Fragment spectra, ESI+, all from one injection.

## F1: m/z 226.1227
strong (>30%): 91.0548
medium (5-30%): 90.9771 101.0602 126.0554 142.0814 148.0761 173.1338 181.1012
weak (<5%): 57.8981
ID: Ion formula probably C15H16NO+. The call may need more than this one scan. Confidence 0.84. Retention 2.4 min.
Peaks:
181.1012: C14H13+
148.0761: C9H10NO+
91.0548: C7H7+
Ranked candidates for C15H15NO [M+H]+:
0.25 N,N-dibenzylformamide, O=CN(Cc1ccccc1)Cc1ccccc1
0.09 N-Benzyl-2-phenylacetamide, O=C(Cc1ccccc1)NCc1ccccc1
0.66 other

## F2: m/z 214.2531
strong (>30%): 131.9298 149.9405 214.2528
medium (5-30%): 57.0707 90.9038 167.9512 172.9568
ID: Ion formula probably C14H32N+. Some main peaks are unassigned, so the spectrum may be mixed. Retention 2.4 min.

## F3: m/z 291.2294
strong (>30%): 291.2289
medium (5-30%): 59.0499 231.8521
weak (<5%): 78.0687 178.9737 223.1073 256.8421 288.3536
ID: Ion formula C17H32NaO2+; adduct and structure open. Another ion of the same compound would help confirm this. Retention 2.6 min.

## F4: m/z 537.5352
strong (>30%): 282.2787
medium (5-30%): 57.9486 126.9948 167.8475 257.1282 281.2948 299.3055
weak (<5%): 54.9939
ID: [M+H]+ of C34H68N2O2; a weak lead is N-[2-(hexadecanoylamino)ethyl]hexadecanamide, CCCCCCCCCCCCCCCC(=O)NCCNC(=O)CCCCCCCCCCCCCCC or something close to it. Likely class: Fatty Acyls. Confidence 0.51. Retention 4.9 min.
Peaks:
299.3055: C18H39N2O+
282.2787: C18H36NO+
281.2948: C18H37N2+
Ranked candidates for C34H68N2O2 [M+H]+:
0.41 N-[2-(hexadecanoylamino)ethyl]hexadecanamide, CCCCCCCCCCCCCCCC(=O)NCCNC(=O)CCCCCCCCCCCCCCC
0.04 2-hexyl-N-[2-(2-hexyldecanoylamino)ethyl]decanamide, CCCCCCCCC(CCCCCC)C(=O)NCCNC(=O)C(CCCCCC)CCCCCCCC
0.55 other

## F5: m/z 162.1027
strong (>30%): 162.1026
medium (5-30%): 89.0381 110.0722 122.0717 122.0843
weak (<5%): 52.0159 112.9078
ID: Ion C9H12N3+, likely [M+H]+ of C9H11N3; structure open. Confidence 0.86. Retention 5.7 min.
Peaks:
162.1026: C9H12N3+ (precursor)
122.0843: C7H10N2+•
122.0717: C6H8N3+
110.0722: C5H8N3+
89.0381: C7H5+

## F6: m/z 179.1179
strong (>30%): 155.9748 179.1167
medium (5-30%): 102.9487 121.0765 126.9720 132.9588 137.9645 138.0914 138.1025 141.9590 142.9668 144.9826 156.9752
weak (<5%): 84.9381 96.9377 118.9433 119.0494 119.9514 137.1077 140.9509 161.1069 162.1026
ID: Ion formula probably C10H15N2O+. The call may need more than this one scan. Some main peaks are unassigned, so the spectrum may be mixed. Retention 5.8 min.

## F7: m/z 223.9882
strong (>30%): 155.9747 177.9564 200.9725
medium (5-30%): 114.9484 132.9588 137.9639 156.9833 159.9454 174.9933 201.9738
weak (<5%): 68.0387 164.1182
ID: Likely inorganic or metal-containing ion. Confidence 0.80. Retention 5.8 min.

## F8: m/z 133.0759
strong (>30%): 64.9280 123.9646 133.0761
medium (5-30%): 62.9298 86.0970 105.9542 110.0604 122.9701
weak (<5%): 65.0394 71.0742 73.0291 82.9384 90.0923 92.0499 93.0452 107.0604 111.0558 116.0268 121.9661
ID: Ion formula probably C8H9N2+. The call may need more than this one scan. Some main peaks are unassigned, so the spectrum may be mixed. Retention 5.8 min.

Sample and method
Source given for the study: Rattus norvegicus
Instrument: Q Exactive
Run details: method: wash method
Data set: ONR Primary - Stool and Plasma
